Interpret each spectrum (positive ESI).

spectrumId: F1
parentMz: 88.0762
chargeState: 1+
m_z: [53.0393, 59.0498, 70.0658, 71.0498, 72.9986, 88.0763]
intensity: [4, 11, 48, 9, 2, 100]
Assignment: C4H10NO+; most likely C4H9NO as [M+H]+. No structure assigned. RT 1070 s. Energy setting: 30.
Candidates for C4H9NO [M+H]+, with the chance of each: 3-aminobut-3-en-2-ol, C=C(N)C(C)O: 0.12 | 1-aminobut-3-en-1-ol, C=CCC(N)O: 0.04 | 2-methylazetidin-2-ol, CC1(O)CCN1: 0.04 | other: 0.80
Peak formulas, by exact mass: 53.0393 = C4H5+ loss of H2O + NH3 | 59.0498 = C3H7O+ loss of CH3N | 70.0658 = C4H8N+ loss of H2O | 71.0498 = C4H7O+ loss of NH3 | 88.0763 = precursor

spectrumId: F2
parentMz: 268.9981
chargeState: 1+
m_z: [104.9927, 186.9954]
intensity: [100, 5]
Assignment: Reads as salt cluster ion (C6H9O6Na4+). This scan alone may not settle the call. RT 1070 s. Energy setting: 30.

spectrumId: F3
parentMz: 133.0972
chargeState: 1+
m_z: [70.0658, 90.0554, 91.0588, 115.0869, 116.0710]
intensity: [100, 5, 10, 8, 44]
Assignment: Likely Ornithine, NCCCC(N)C(=O)O (C5H12N2O2, [M+H]+). Likely class: Carboxylic acids and derivatives. RT 1071 s. Energy setting: 30.
Candidates for C5H12N2O2 [M+H]+, with the chance of each: Ornithine, NCCCC(N)C(=O)O: 0.82 | other: 0.18
Peak formulas, by exact mass: 70.0658 = C4H8N+ loss of CH5NO2 | 90.0554 = C3H8NO2+ loss of C2H5N | 115.0869 = C5H11N2O+ loss of H2O | 116.0710 = C5H10NO2+ loss of NH3

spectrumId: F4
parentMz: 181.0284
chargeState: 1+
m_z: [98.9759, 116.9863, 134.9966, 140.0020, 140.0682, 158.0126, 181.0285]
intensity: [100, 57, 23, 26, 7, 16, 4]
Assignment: Reads as calcium adduct ion (CaC6H9N2O2+). RT 1072 s. Energy setting: 30.

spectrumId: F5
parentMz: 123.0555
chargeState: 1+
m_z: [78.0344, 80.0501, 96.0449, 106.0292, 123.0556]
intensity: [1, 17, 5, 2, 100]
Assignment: Tentatively Nicotinamide, NC(=O)c1cccnc1 (C6H6N2O, [M+H]+). Likely class: Pyridines and derivatives. RT 1072 s. Energy setting: 30.
Candidates for C6H6N2O [M+H]+, with the chance of each: Nicotinamide, NC(=O)c1cccnc1: 0.65 | other: 0.35
Peak formulas, by exact mass: 78.0344 = C5H4N+ loss of CH3NO | 80.0501 = C5H6N+ loss of HNCO | 96.0449 = C5H6NO+ loss of HCN | 106.0292 = C6H4NO+ loss of NH3 | 123.0556 = precursor

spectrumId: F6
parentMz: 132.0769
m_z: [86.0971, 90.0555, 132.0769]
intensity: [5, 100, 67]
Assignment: Likely Creatine, CN(CC(=O)O)C(=N)N (C4H9N3O2, [M+H]+). Likely class: Carboxylic acids and derivatives. RT 1072 s. Energy setting: 30.
Candidates for C4H9N3O2 [M+H]+, with the chance of each: Creatine, CN(CC(=O)O)C(=N)N: 0.88 | other: 0.12
Peak formulas, by exact mass: 90.0555 = C3H8NO2+ loss of CH2N2 | 132.0769 = precursor

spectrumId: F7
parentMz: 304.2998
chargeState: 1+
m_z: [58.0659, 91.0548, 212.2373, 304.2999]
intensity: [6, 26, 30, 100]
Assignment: [M]+ of C21H38N; a weak lead is Benzododecinium, CCCCCCCCCCCC[N+](C)(C)Cc1ccccc1 or something close to it. Likely class: Benzene and substituted derivatives. RT 1073 s. Energy setting: 30.
Candidates for C21H38N [M]+, with the chance of each: Benzododecinium, CCCCCCCCCCCC[N+](C)(C)Cc1ccccc1: 0.53 | other: 0.47
Peak formulas, by exact mass: 58.0659 = C3H8N+ | 91.0548 = C7H7+ | 212.2373 = C14H30N+ loss of C7H8 | 304.2999 = precursor

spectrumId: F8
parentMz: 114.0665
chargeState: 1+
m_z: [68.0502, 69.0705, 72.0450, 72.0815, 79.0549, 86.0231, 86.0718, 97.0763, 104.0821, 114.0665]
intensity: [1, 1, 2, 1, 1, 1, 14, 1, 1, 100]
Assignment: [M+H]+ of C4H7N3O; a weak lead is Creatinine, CN1CC(=O)NC1=N or something close to it. Likely class: Carboxylic acids and derivatives. RT 1073 s. Energy setting: 30.
Candidates, with the chance of each: Creatinine, CN1CC(=O)NC1=N as [M+H]+: 0.38 | Creatine, CN(CC(=O)O)C(=N)N as [M+H-H2O]+: 0.07 | other: 0.55
Peak formulas, by exact mass: 72.0450 = C3H6NO+ loss of CH2N2 | 86.0718 = C3H8N3+ loss of CO | 114.0665 = precursor

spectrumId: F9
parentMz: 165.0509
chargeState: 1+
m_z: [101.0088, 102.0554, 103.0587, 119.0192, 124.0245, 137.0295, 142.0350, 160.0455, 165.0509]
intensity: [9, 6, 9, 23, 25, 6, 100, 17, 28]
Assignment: Reads as magnesium adduct ion (MgC6H9N2O2+). RT 1073 s. Energy setting: 30.

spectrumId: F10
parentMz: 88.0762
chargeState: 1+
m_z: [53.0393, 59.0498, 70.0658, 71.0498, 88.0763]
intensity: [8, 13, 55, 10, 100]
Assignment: C4H10NO+; most likely C4H9NO as [M+H]+. No structure assigned. RT 1074 s. Energy setting: 30.
Candidates for C4H9NO [M+H]+, with the chance of each: 3-aminobut-3-en-2-ol, C=C(N)C(C)O: 0.12 | 1-aminobut-3-en-1-ol, C=CCC(N)O: 0.04 | 2-methylazetidin-2-ol, CC1(O)CCN1: 0.04 | other: 0.80
Peak formulas, by exact mass: 53.0393 = C4H5+ loss of H2O + NH3 | 59.0498 = C3H7O+ loss of CH3N | 70.0658 = C4H8N+ loss of H2O | 71.0498 = C4H7O+ loss of NH3 | 88.0763 = precursor

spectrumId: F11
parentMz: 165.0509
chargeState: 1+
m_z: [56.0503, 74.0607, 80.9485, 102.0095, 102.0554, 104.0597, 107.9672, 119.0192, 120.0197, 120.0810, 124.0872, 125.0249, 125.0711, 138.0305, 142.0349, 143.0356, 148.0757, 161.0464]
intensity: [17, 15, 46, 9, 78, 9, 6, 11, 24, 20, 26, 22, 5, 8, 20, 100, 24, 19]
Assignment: Reads as magnesium adduct ion (MgC6H9N2O2+). This scan alone may not settle the call. RT 1074 s. Energy setting: 30.

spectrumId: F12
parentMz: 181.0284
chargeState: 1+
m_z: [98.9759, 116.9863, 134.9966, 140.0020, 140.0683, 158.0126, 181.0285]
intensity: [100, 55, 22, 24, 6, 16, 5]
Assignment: Reads as calcium adduct ion (CaC6H9N2O2+). RT 1075 s. Energy setting: 30.

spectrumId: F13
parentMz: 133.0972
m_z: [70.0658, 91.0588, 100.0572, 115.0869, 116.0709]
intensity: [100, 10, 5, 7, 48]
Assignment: Likely Ornithine, NCCCC(N)C(=O)O (C5H12N2O2, [M+H]+). Likely class: Carboxylic acids and derivatives. RT 1075 s. Energy setting: 30.
Candidates for C5H12N2O2 [M+H]+, with the chance of each: Ornithine, NCCCC(N)C(=O)O: 0.83 | other: 0.17
Peak formulas, by exact mass: 70.0658 = C4H8N+ loss of CH5NO2 | 115.0869 = C5H11N2O+ loss of H2O | 116.0709 = C5H10NO2+ loss of NH3

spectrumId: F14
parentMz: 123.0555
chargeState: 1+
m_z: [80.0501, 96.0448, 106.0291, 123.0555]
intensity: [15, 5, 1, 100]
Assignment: Tentatively Nicotinamide, NC(=O)c1cccnc1 (C6H6N2O, [M+H]+). Likely class: Pyridines and derivatives. RT 1076 s. Energy setting: 30.
Candidates for C6H6N2O [M+H]+, with the chance of each: Nicotinamide, NC(=O)c1cccnc1: 0.64 | other: 0.36
Peak formulas, by exact mass: 80.0501 = C5H6N+ loss of HNCO | 96.0448 = C5H6NO+ loss of HCN | 106.0291 = C6H4NO+ loss of NH3 | 123.0555 = precursor

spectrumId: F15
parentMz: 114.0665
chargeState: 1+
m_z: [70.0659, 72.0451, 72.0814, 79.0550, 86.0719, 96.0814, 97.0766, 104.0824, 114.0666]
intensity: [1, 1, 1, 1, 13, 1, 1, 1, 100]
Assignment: [M+H]+ of C4H7N3O; a weak lead is Creatinine, CN1CC(=O)NC1=N or something close to it. Likely class: Carboxylic acids and derivatives. RT 1077 s. Energy setting: 30.
Candidates, with the chance of each: Creatinine, CN1CC(=O)NC1=N as [M+H]+: 0.38 | Creatine, CN(CC(=O)O)C(=N)N as [M+H-H2O]+: 0.07 | other: 0.55
Peak formulas, by exact mass: 72.0451 = C3H6NO+ loss of CH2N2 | 86.0719 = C3H8N3+ loss of CO | 114.0666 = precursor

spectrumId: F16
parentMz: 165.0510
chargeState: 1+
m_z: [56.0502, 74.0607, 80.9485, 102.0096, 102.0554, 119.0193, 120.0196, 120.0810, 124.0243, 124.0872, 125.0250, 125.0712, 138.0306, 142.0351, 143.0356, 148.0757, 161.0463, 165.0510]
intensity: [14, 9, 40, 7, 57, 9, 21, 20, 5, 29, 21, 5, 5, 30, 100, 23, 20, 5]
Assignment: Reads as magnesium adduct ion (MgC6H9N2O2+). This scan alone may not settle the call. RT 1077 s. Energy setting: 30.

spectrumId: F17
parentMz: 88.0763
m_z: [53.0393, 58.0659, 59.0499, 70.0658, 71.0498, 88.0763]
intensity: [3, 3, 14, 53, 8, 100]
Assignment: C4H10NO+; most likely C4H9NO as [M+H]+. No structure assigned. RT 1078 s. Energy setting: 30.
Candidates for C4H9NO [M+H]+, with the chance of each: 3-aminobut-3-en-2-ol, C=C(N)C(C)O: 0.12 | 1-aminobut-3-en-1-ol, C=CCC(N)O: 0.04 | 2-methylazetidin-2-ol, CC1(O)CCN1: 0.04 | other: 0.80
Peak formulas, by exact mass: 53.0393 = C4H5+ loss of H2O + NH3 | 58.0659 = C3H8N+ loss of CH2O | 59.0499 = C3H7O+ loss of CH3N | 70.0658 = C4H8N+ loss of H2O | 71.0498 = C4H7O+ loss of NH3 | 88.0763 = precursor

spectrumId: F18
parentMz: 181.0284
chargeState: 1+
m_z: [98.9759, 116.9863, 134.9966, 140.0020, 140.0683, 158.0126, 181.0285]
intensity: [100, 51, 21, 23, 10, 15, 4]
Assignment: Reads as calcium adduct ion (CaC6H9N2O2+). RT 1079 s. Energy setting: 30.

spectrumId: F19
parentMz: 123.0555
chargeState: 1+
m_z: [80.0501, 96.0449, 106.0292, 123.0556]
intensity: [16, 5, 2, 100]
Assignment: Tentatively Nicotinamide, NC(=O)c1cccnc1 (C6H6N2O, [M+H]+). Likely class: Pyridines and derivatives. RT 1080 s. Energy setting: 30.
Candidates for C6H6N2O [M+H]+, with the chance of each: Nicotinamide, NC(=O)c1cccnc1: 0.64 | other: 0.36
Peak formulas, by exact mass: 80.0501 = C5H6N+ loss of HNCO | 96.0449 = C5H6NO+ loss of HCN | 106.0292 = C6H4NO+ loss of NH3 | 123.0556 = precursor

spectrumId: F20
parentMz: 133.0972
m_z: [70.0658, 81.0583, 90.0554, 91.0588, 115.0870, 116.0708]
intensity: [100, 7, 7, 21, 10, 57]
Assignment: Likely Ornithine, NCCCC(N)C(=O)O (C5H12N2O2, [M+H]+). Likely class: Carboxylic acids and derivatives. RT 1080 s. Energy setting: 30.
Candidates for C5H12N2O2 [M+H]+, with the chance of each: Ornithine, NCCCC(N)C(=O)O: 0.82 | other: 0.18
Peak formulas, by exact mass: 70.0658 = C4H8N+ loss of CH5NO2 | 90.0554 = C3H8NO2+ loss of C2H5N | 115.0870 = C5H11N2O+ loss of H2O | 116.0708 = C5H10NO2+ loss of NH3

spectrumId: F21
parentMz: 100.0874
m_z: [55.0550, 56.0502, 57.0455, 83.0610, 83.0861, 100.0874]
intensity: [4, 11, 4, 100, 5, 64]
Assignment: Precursor loses NH3 to 83.0610. Fragments with one fitting formula: 83.0861 C6H11+, 83.0610 C4H7N2+. Formula: undetermined. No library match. RT 1080 s. Energy setting: 30.

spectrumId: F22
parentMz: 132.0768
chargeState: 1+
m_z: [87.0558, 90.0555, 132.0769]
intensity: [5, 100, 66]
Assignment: Likely Creatine, CN(CC(=O)O)C(=N)N (C4H9N3O2, [M+H]+). Likely class: Carboxylic acids and derivatives. RT 1080 s. Energy setting: 30.
Candidates for C4H9N3O2 [M+H]+, with the chance of each: Creatine, CN(CC(=O)O)C(=N)N: 0.87 | other: 0.13
Peak formulas, by exact mass: 87.0558 = C3H7N2O+ loss of CH3NO | 90.0555 = C3H8NO2+ loss of CH2N2 | 132.0769 = precursor

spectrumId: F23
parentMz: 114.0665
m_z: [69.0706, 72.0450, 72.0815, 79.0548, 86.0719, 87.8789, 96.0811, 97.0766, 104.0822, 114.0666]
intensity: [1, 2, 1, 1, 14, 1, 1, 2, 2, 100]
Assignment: [M+H]+ of C4H7N3O; a weak lead is Creatinine, CN1CC(=O)NC1=N or something close to it. Likely class: Carboxylic acids and derivatives. RT 1080 s. Energy setting: 30.
Candidates, with the chance of each: Creatinine, CN1CC(=O)NC1=N as [M+H]+: 0.38 | Creatine, CN(CC(=O)O)C(=N)N as [M+H-H2O]+: 0.07 | other: 0.55
Peak formulas, by exact mass: 72.0450 = C3H6NO+ loss of CH2N2 | 86.0719 = C3H8N3+ loss of CO | 114.0666 = precursor

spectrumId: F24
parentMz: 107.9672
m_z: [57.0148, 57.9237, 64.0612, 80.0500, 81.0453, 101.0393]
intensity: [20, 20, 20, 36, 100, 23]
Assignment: Formula: undetermined. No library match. RT 1081 s. Energy setting: 30.

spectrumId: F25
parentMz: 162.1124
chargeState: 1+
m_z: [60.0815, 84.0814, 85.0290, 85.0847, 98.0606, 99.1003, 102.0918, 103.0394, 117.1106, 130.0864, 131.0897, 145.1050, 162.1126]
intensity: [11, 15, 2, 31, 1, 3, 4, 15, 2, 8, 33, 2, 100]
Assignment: Ion formula probably C7H16NO3+. This scan alone may not settle the call. The spectrum may be mixed. RT 1081 s. Energy setting: 30.

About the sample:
Species: Mus musculus
Instrument: Thermo Q Exactive HF-X Orbitrap
Extract: acetonitrile/methanol/water 4/4/2
Method: HILIC positive mode
Treatment: fed (control)
Material: Liver
Genotype: wild type
Sample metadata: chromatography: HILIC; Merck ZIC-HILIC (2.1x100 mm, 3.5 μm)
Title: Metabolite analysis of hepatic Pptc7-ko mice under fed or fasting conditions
